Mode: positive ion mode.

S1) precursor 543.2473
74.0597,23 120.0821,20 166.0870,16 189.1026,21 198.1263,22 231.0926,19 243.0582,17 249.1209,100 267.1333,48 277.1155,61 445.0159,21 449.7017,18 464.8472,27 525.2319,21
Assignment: By mass alone: 74.0597 C3H8NO+.

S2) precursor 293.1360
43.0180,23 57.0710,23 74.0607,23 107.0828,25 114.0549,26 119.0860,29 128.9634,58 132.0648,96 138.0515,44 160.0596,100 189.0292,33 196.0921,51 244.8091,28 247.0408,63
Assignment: By mass alone: 132.0648 C5H10NO3+, 119.0860 C9H11+, 114.0549 C5H8NO2+, 74.0607 C3H8NO+, 57.0710 C4H9+, 43.0180 C2H3O+.

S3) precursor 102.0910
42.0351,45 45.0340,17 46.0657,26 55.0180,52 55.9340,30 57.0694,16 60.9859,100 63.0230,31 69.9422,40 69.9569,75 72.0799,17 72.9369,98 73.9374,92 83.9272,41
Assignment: Tentative composition C5H12NO+. The call may need more than this one scan. Some main peaks are unassigned, so the spectrum may be mixed.

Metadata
Organism or sample type: Homo sapiens
Mass spectrometer: 6545 Q-TOF LC/MS
Study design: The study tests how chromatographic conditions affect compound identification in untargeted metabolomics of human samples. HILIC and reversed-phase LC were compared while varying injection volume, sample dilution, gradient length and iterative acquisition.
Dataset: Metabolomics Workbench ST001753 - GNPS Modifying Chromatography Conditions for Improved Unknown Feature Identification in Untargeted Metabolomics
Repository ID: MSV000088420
